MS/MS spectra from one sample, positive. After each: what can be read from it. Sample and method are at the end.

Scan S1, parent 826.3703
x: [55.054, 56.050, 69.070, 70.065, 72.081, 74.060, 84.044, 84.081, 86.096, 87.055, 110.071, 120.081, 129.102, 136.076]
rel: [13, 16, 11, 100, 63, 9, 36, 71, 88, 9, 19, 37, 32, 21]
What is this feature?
Fragments with one fitting formula: 86.096 C5H12N+, 84.081 C5H10N+, 70.065 C4H8N+. Formula: undetermined. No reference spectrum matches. Observed at 5.0 min.

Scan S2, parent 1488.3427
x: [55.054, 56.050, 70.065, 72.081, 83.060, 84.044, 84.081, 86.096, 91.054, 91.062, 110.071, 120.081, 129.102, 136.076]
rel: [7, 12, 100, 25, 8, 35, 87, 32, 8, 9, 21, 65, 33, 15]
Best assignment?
Fragments with one fitting formula: 120.081 C8H10N+, 84.081 C5H10N+, 70.065 C4H8N+. Formula: undetermined. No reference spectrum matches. Observed at 5.0 min.

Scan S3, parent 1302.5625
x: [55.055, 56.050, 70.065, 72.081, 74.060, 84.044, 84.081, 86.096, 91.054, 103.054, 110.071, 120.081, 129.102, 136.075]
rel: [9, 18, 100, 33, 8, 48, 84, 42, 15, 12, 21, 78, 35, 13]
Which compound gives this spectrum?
Fragments with one fitting formula: 120.081 C8H10N+, 84.081 C5H10N+, 70.065 C4H8N+. Formula: undetermined. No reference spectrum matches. Observed at 5.0 min.

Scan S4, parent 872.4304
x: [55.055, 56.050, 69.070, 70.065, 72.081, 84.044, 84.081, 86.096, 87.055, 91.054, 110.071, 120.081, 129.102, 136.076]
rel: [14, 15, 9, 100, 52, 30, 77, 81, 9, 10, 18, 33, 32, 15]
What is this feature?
Fragments with one fitting formula: 86.096 C5H12N+, 84.081 C5H10N+, 70.065 C4H8N+. Formula: undetermined. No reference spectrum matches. Observed at 5.0 min.

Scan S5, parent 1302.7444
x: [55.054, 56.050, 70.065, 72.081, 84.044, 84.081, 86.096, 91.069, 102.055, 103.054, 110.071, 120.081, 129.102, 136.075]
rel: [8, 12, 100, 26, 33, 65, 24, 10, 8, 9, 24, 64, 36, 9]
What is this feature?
Fragments with one fitting formula: 120.081 C8H10N+, 84.081 C5H10N+, 70.065 C4H8N+. Formula: undetermined. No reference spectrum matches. Observed at 5.0 min.

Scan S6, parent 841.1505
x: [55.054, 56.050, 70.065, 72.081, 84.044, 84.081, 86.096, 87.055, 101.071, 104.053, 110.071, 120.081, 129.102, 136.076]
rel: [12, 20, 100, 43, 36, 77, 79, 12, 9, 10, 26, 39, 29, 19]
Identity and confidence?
Fragments with one fitting formula: 86.096 C5H12N+, 84.081 C5H10N+, 70.065 C4H8N+. Formula: undetermined. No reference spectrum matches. Observed at 5.0 min.

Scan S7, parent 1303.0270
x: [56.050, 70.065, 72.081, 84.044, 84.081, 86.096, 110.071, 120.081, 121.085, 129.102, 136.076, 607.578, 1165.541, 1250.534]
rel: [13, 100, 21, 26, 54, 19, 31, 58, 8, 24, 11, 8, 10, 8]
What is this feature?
Fragments with one fitting formula: 120.081 C8H10N+, 84.081 C5H10N+, 70.065 C4H8N+. Formula: undetermined. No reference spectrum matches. Observed at 5.0 min.

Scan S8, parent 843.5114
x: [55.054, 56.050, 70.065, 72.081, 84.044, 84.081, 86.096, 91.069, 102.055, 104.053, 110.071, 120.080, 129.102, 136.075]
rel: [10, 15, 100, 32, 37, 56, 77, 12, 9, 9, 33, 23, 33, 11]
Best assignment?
Fragments with one fitting formula: 86.096 C5H12N+, 84.081 C5H10N+, 70.065 C4H8N+. Formula: undetermined. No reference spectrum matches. Observed at 5.0 min.

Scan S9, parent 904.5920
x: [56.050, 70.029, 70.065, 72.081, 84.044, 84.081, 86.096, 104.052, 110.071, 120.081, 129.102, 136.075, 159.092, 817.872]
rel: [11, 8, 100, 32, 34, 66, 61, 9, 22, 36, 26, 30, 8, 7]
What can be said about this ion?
Fragments with one fitting formula: 86.096 C5H12N+, 84.081 C5H10N+, 70.065 C4H8N+. Formula: undetermined. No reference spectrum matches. Observed at 5.0 min.

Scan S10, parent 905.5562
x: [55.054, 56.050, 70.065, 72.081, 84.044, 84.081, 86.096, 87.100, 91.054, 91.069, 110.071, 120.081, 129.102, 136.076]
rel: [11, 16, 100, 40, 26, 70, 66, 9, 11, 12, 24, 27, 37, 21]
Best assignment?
Fragments with one fitting formula: 86.096 C5H12N+, 84.081 C5H10N+, 70.065 C4H8N+. Formula: undetermined. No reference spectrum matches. Observed at 5.0 min.

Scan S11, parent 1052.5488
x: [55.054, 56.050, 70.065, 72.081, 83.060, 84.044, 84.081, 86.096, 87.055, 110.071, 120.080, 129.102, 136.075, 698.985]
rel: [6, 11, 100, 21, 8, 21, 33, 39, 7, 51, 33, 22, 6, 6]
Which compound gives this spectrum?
Fragments with one fitting formula: 110.071 C5H8N3+, 86.096 C5H12N+, 70.065 C4H8N+. Formula: undetermined. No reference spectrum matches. Observed at 5.0 min.

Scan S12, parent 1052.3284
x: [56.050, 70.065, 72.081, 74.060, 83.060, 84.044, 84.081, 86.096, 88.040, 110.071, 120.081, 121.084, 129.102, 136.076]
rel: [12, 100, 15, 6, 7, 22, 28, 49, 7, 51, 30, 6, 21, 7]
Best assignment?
Fragments with one fitting formula: 110.071 C5H8N3+, 86.096 C5H12N+, 70.065 C4H8N+. Formula: undetermined. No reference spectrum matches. Observed at 5.0 min.

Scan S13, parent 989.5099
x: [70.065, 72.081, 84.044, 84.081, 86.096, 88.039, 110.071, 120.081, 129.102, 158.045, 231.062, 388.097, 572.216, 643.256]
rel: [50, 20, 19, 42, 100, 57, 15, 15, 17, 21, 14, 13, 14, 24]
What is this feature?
Fragments with one fitting formula: 88.039 C3H6NO2+, 86.096 C5H12N+, 70.065 C4H8N+. Formula: undetermined. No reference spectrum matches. Observed at 5.1 min.

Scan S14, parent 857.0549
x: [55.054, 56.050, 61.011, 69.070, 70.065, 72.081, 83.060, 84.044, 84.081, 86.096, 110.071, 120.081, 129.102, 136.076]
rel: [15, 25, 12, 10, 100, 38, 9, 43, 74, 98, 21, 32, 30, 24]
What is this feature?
Fragments with one fitting formula: 86.096 C5H12N+, 84.081 C5H10N+, 70.065 C4H8N+. Formula: undetermined. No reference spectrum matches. Observed at 5.1 min.

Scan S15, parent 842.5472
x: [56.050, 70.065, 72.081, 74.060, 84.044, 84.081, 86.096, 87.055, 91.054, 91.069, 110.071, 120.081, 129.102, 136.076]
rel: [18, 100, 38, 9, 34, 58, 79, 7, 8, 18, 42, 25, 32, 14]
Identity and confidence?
Fragments with one fitting formula: 86.096 C5H12N+, 84.081 C5H10N+, 70.065 C4H8N+. Formula: undetermined. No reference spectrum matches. Observed at 5.1 min.

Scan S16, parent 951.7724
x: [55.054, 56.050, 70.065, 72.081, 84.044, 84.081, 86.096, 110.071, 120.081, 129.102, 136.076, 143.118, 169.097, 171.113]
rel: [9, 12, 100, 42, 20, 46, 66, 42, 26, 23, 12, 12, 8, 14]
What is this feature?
Fragments with one fitting formula: 86.096 C5H12N+, 84.081 C5H10N+, 70.065 C4H8N+. Formula: undetermined. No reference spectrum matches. Observed at 5.1 min.

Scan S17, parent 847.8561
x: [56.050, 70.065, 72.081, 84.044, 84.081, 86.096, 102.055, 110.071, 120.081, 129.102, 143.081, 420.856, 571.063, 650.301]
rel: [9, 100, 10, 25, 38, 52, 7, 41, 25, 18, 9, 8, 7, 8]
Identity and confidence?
Fragments with one fitting formula: 110.071 C5H8N3+, 86.096 C5H12N+, 70.065 C4H8N+. Formula: undetermined. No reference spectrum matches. Observed at 5.1 min.

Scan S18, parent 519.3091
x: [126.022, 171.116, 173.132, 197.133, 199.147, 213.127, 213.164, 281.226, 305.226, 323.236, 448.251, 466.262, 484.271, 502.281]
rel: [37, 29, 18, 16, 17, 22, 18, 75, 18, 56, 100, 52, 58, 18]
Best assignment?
Neutral losses: H2O + NH3 to 484.271. Likely CC(CC(=O)NCCS(=O)(=O)O)C1CCC2C3C(O)CC4CC(O)CCC4(C)C3CC(O)C12C or a close isomer (C25H43NO7S, [M+NH4]+). Class: Steroids and steroid derivatives. Observed at 5.2 min.
Ranked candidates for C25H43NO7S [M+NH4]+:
CC(CC(=O)NCCS(=O)(=O)O)C1CCC2C3C(O)CC4CC(O)CCC4(C)C3CC(O)C12C 0.48
CC12CCC(O)CC1CC(O)C1C2CC(O)C2(C)C(CCCC(=O)NCCS(=O)(=O)O)CCC12 0.12
none of these 0.40

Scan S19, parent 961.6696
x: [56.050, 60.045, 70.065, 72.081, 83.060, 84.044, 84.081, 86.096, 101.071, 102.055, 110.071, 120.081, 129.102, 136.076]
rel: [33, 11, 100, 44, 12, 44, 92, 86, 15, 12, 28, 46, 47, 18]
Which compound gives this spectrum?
Fragments with one fitting formula: 86.096 C5H12N+, 84.081 C5H10N+, 70.065 C4H8N+. Formula: undetermined. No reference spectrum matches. Observed at 5.2 min.

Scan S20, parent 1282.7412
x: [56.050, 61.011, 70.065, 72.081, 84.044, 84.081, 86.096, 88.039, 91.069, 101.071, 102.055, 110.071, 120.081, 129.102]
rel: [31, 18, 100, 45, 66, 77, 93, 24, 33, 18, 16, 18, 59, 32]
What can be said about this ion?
Fragments with one fitting formula: 86.096 C5H12N+, 84.081 C5H10N+, 70.065 C4H8N+. Formula: undetermined. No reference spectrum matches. Observed at 5.2 min.

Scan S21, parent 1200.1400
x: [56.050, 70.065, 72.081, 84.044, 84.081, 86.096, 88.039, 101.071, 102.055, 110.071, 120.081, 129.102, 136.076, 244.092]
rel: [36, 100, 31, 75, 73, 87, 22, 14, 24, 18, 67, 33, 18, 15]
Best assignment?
Fragments with one fitting formula: 86.096 C5H12N+, 84.044 C4H6NO+, 70.065 C4H8N+. Formula: undetermined. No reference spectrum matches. Observed at 5.2 min.

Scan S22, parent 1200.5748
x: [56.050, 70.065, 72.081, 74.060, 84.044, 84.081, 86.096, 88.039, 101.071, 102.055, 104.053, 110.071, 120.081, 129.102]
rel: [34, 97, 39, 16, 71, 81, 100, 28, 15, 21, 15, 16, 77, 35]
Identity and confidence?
Fragments with one fitting formula: 86.096 C5H12N+, 84.081 C5H10N+, 70.065 C4H8N+. Formula: undetermined. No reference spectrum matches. Observed at 5.2 min.

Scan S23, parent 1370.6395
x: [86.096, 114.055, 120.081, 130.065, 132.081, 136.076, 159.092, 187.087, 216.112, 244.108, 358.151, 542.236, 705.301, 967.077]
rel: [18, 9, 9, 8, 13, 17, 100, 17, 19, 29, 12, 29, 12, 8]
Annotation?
Fragments with one fitting formula: 159.092 C10H11N2+, 136.076 C8H10NO+, 86.096 C5H12N+. Formula: undetermined. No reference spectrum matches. Observed at 5.3 min.

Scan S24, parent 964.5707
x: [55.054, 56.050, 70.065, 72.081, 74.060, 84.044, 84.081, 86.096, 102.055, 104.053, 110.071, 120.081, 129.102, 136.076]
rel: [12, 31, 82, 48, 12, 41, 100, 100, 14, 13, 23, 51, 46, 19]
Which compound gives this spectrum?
Fragments with one fitting formula: 86.096 C5H12N+, 84.081 C5H10N+, 70.065 C4H8N+. Formula: undetermined. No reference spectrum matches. Observed at 5.3 min.

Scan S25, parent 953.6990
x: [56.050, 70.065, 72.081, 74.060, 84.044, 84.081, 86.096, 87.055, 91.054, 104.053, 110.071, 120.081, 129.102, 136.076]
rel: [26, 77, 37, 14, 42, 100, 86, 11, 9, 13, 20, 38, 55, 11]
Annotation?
Fragments with one fitting formula: 86.096 C5H12N+, 84.081 C5H10N+, 70.065 C4H8N+. Formula: undetermined. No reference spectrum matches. Observed at 5.3 min.

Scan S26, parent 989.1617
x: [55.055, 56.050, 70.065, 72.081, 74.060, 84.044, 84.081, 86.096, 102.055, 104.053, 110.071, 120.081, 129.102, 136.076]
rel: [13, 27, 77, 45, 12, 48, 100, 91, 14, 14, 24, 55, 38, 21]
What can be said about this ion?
Fragments with one fitting formula: 86.096 C5H12N+, 84.081 C5H10N+, 70.065 C4H8N+. Formula: undetermined. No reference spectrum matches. Observed at 5.3 min.

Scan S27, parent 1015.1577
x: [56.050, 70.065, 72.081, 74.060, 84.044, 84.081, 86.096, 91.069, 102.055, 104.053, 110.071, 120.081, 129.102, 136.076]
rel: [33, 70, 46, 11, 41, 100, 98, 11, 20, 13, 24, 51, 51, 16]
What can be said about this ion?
Fragments with one fitting formula: 86.096 C5H12N+, 84.081 C5H10N+, 70.065 C4H8N+. Formula: undetermined. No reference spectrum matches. Observed at 5.3 min.

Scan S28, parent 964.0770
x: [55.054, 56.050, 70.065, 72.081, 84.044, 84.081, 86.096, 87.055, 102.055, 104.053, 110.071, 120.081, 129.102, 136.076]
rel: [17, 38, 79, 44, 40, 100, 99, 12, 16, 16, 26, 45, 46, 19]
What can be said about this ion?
Fragments with one fitting formula: 86.096 C5H12N+, 84.081 C5H10N+, 70.065 C4H8N+. Formula: undetermined. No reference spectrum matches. Observed at 5.3 min.

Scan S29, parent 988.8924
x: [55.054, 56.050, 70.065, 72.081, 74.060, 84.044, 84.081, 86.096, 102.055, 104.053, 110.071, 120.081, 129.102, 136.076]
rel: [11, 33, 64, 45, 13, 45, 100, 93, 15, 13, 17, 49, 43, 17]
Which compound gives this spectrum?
Fragments with one fitting formula: 86.096 C5H12N+, 84.081 C5H10N+, 70.065 C4H8N+. Formula: undetermined. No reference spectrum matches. Observed at 5.3 min.

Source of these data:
Species: Mus musculus
Instrument: Q Exactive
Study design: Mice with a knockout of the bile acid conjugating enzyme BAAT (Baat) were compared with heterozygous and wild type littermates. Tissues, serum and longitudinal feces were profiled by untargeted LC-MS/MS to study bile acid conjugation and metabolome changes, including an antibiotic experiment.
Genotype: Baat knockout
Extract: 70% methanol
Material: jejunum
Title: BAAT knockout mouse metabolome
Tags: Mouse, bile acid, BAAT
Accession: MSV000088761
